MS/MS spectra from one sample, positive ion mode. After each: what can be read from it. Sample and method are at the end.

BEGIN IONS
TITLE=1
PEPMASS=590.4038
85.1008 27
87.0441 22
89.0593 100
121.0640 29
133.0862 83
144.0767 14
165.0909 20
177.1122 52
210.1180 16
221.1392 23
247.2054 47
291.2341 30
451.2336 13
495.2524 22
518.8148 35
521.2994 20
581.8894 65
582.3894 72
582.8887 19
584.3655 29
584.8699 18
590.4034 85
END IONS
Fragments with one fitting formula: 144.0767 C5H10N3O2+, 133.0862 C6H13O3+, 89.0593 C4H9O2+, 87.0441 C4H7O2+, 85.1008 C6H13+. Possible markers: 133.0862 (polyethylene glycol unit), 89.0593 (polyethylene glycol unit). It comes off at 377 s.

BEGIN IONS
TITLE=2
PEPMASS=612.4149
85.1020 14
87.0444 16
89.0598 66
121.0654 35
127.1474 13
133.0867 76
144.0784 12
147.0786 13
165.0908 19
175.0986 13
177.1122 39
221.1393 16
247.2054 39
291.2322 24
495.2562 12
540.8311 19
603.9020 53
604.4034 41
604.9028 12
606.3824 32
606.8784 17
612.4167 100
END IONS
Fragments with one fitting formula: 89.0598 C4H9O2+, 87.0444 C4H7O2+. Possible markers: 89.0598 (polyethylene glycol unit). It comes off at 375 s.

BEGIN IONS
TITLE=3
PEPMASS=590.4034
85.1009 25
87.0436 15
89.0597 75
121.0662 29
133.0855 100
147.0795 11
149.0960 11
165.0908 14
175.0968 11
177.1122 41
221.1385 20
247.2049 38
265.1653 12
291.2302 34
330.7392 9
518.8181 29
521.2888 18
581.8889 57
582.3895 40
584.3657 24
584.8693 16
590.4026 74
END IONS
Fragments with one fitting formula: 149.0960 C10H13O+, 89.0597 C4H9O2+, 87.0436 C4H7O2+, 85.1009 C6H13+. Possible markers: 89.0597 (polyethylene glycol unit). It comes off at 375 s.

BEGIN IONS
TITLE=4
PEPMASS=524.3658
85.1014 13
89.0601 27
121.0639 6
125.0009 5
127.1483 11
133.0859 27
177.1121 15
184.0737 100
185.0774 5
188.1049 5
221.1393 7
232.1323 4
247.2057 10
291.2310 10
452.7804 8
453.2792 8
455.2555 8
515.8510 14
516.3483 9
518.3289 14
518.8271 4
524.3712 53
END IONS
Fragments with one fitting formula: 133.0859 C6H13O3+, 127.1483 C9H19+, 89.0601 C4H9O2+, 85.1014 C6H13+. Possible markers: 133.0859 (polyethylene glycol unit), 89.0601 (polyethylene glycol unit). It comes off at 378 s.

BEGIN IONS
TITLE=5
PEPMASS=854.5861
85.1016 5 C6H13+
87.0451 4
89.0601 26 C4H9O2+
131.0699 7 C6H11O3+
133.0852 27 C6H13O3+
135.0801 4 C9H11O+
147.0810 6 C10H11O+
149.0954 3 C10H13O+
165.0881 5
175.0967 4 C8H15O4+
177.1135 9
247.2062 22 C17H27O+
248.2099 5
291.2310 19 C19H31O2+
292.2334 3
317.2470 3 C21H33O2+
773.4332 4
837.5626 4
838.5586 4
851.5218 3
852.5600 3
854.5845 100 C43H84NO15+ (precursor)
END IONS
[M+NH4]+ of C43H80O15; a weak lead is CCCCCCCCCc1ccc(OCCOCCOCCOCCOCCOCCOCCOCCOCCOCCOCCOCCOCCOCCO)cc1 or something close to it. It comes off at 379 s.
Possible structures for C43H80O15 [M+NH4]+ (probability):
  CCCCCCCCCc1ccc(OCCOCCOCCOCCOCCOCCOCCOCCOCCOCCOCCOCCOCCOCCO)cc1, p=41%
  CCCCCCC(C)(C)c1ccc(OCCOCCOCCOCCOCCOCCOCCOCCOCCOCCOCCOCCOCCOCCO)cc1, p=19%
  none of these, p=40%

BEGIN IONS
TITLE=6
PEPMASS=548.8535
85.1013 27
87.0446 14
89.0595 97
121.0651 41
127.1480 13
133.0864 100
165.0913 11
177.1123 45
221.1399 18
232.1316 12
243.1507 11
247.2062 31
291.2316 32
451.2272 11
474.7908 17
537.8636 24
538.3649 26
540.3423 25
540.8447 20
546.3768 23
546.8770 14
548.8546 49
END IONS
Fragments with one fitting formula: 165.0913 C10H13O2+, 133.0864 C6H13O3+, 127.1480 C9H19+, 121.0651 C8H9O+, 89.0595 C4H9O2+, 87.0446 C4H7O2+, 85.1013 C6H13+. Possible markers: 133.0864 (polyethylene glycol unit), 89.0595 (polyethylene glycol unit). It comes off at 376 s.

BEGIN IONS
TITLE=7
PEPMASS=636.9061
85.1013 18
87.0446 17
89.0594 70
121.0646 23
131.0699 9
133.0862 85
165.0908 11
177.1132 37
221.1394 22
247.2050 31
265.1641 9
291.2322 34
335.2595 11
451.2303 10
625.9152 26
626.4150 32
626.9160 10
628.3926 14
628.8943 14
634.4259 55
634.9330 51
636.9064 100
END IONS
Fragments with one fitting formula: 133.0862 C6H13O3+, 131.0699 C6H11O3+, 121.0646 C8H9O+, 89.0594 C4H9O2+, 87.0446 C4H7O2+, 85.1013 C6H13+. Possible markers: 133.0862 (polyethylene glycol unit), 89.0594 (polyethylene glycol unit). It comes off at 375 s.

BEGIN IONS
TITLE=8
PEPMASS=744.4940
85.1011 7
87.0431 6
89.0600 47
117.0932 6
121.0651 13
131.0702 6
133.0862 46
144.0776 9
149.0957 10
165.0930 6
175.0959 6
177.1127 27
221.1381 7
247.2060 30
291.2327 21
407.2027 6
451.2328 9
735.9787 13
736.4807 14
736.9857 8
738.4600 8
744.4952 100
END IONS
Fragments with one fitting formula: 149.0957 C10H13O+, 133.0862 C6H13O3+, 131.0702 C6H11O3+, 121.0651 C8H9O+, 89.0600 C4H9O2+, 85.1011 C6H13+. Possible markers: 133.0862 (polyethylene glycol unit), 89.0600 (polyethylene glycol unit). It comes off at 374 s.

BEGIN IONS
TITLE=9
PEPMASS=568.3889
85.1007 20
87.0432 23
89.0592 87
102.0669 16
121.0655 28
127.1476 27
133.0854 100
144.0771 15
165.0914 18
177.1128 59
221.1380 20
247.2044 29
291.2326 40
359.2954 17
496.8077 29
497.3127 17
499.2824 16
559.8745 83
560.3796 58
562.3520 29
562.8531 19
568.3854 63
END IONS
Fragments with one fitting formula: 165.0914 C10H13O2+, 144.0771 C5H10N3O2+, 127.1476 C9H19+, 89.0592 C4H9O2+, 85.1007 C6H13+. Possible markers: 89.0592 (polyethylene glycol unit). It comes off at 376 s.

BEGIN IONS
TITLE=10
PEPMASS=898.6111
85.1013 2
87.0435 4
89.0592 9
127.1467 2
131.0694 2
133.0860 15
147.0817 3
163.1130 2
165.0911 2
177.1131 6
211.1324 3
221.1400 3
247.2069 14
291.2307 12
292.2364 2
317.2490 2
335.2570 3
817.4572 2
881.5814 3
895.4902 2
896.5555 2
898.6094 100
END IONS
[M+NH4]+ of C45H84O16; a weak lead is CCCCCCCCCc1ccc(OCCOCCOCCOCCOCCOCCOCCOCCOCCOCCOCCOCCOCCOCCOCCO)cc1 or something close to it. It comes off at 379 s.

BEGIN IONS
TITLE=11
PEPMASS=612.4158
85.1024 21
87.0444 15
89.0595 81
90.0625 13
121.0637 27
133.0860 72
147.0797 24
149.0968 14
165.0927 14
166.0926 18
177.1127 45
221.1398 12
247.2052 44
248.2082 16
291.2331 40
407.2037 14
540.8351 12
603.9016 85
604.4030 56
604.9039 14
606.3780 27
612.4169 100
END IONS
Fragments with one fitting formula: 133.0860 C6H13O3+, 89.0595 C4H9O2+, 87.0444 C4H7O2+. Possible markers: 133.0860 (polyethylene glycol unit), 89.0595 (polyethylene glycol unit). It comes off at 376 s.

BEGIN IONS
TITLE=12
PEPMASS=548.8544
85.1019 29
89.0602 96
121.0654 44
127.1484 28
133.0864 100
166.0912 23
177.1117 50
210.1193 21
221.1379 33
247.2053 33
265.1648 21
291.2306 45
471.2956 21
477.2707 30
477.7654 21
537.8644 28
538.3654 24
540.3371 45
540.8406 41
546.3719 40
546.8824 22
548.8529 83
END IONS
Fragments with one fitting formula: 133.0864 C6H13O3+, 127.1484 C9H19+, 121.0654 C8H9O+, 89.0602 C4H9O2+. Possible markers: 133.0864 (polyethylene glycol unit), 89.0602 (polyethylene glycol unit). It comes off at 378 s.

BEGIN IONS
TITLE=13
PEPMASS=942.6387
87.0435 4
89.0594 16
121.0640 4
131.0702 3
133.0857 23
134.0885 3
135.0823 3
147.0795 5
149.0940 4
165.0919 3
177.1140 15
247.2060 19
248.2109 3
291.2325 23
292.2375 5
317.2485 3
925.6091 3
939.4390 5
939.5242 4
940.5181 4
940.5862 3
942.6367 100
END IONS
Fragments with one fitting formula: 133.0857 C6H13O3+, 131.0702 C6H11O3+, 89.0594 C4H9O2+. Possible markers: 133.0857 (polyethylene glycol unit), 89.0594 (polyethylene glycol unit). It comes off at 379 s.

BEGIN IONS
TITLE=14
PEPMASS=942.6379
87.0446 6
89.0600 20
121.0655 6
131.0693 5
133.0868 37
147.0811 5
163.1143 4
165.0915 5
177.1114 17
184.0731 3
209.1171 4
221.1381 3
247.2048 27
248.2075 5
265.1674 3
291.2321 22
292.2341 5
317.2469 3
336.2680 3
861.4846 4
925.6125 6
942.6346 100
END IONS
Precursor loses NH3 to 925.6125. Fragments with one fitting formula: 165.0915 C10H13O2+, 89.0600 C4H9O2+, 87.0446 C4H7O2+. Possible markers: 89.0600 (polyethylene glycol unit). It comes off at 378 s.

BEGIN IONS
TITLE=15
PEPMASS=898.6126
85.1017 4 C6H13+
87.0435 6 C4H7O2+
89.0598 14 C4H9O2+
121.0658 6 C8H9O+
131.0693 5
133.0862 27 C6H13O3+
134.0885 4
147.0835 4
149.0967 3 C10H13O+
165.0929 5
175.0971 6 C8H15O4+
177.1128 16 C8H17O4+
247.2071 15
248.2147 3
265.1661 3
273.2220 4 C19H29O+
291.2322 20 C19H31O2+
292.2348 4
817.4570 4
881.5853 3 C45H85O16+ (loss of NH3)
895.4678 3
898.6110 100 C45H88NO16+ (precursor)
END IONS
[M+NH4]+ of C45H84O16; a weak lead is CCCCCCCCCc1ccc(OCCOCCOCCOCCOCCOCCOCCOCCOCCOCCOCCOCCOCCOCCOCCO)cc1 or something close to it. It comes off at 378 s.
Possible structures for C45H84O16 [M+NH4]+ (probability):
  CCCCCCCCCc1ccc(OCCOCCOCCOCCOCCOCCOCCOCCOCCOCCOCCOCCOCCOCCOCCO)cc1, p=19%
  CCCCCCC(C)(C)c1ccc(OCCOCCOCCOCCOCCOCCOCCOCCOCCOCCOCCOCCOCCOCCOCCO)cc1, p=11%
  none of these, p=70%

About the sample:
Sample origin: Homo sapiens
MS platform: maXis
Study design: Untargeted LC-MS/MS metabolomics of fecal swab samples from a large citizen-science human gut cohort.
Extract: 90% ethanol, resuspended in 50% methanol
Material: feces
Data set: AmericanGut3K dataset
Keywords: Fecal
